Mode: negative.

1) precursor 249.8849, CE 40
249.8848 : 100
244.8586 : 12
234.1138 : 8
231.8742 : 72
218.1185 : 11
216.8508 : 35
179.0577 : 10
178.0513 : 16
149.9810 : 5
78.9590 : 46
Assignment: Reads as inorganic or metal-containing ion. The spectrum may be mixed. It comes off at 941 s.

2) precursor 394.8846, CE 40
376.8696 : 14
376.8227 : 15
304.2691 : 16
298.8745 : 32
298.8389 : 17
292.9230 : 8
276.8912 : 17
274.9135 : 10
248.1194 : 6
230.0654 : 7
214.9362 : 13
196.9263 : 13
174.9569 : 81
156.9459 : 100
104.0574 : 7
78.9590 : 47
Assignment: Reads as inorganic or metal-containing ion. The spectrum may be mixed. It comes off at 942 s.

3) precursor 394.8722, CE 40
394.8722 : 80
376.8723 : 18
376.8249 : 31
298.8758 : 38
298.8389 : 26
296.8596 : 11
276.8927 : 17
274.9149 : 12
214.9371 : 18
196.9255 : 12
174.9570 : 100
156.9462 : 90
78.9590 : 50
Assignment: Reads as inorganic or metal-containing ion. The spectrum may be mixed. It comes off at 940 s.

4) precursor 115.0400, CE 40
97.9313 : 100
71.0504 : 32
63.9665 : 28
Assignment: Best ion formula, uncertain: C5H7O3-. The spectrum may be mixed. It comes off at 943 s.

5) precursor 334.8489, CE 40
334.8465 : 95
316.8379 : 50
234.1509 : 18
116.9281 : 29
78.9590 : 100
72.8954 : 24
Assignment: Reads as inorganic or metal-containing ion. It comes off at 942 s.

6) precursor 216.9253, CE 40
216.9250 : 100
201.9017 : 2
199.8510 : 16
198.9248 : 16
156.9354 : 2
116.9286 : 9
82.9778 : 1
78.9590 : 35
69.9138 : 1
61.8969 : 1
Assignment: Reads as inorganic or metal-containing ion. It comes off at 941 s.

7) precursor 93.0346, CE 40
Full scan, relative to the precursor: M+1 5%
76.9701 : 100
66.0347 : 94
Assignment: Ion formula C6H5O-; adduct and structure open. May be an in-source fragment. Much of the strong signal is not assigned to this ion. It comes off at 942 s.

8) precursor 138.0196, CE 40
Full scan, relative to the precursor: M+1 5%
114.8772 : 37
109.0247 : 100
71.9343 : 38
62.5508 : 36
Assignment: Best ion formula, uncertain: C6H4NO3-. Much of the strong signal is not assigned to this ion. It comes off at 943 s.

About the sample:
Mass spectrometer: Thermo Q Exactive HF-X Orbitrap
Study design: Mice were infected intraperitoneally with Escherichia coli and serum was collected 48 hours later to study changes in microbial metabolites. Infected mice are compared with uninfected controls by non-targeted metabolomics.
Run type: pooled QC
Method: negative ion data-dependent MS/MS
This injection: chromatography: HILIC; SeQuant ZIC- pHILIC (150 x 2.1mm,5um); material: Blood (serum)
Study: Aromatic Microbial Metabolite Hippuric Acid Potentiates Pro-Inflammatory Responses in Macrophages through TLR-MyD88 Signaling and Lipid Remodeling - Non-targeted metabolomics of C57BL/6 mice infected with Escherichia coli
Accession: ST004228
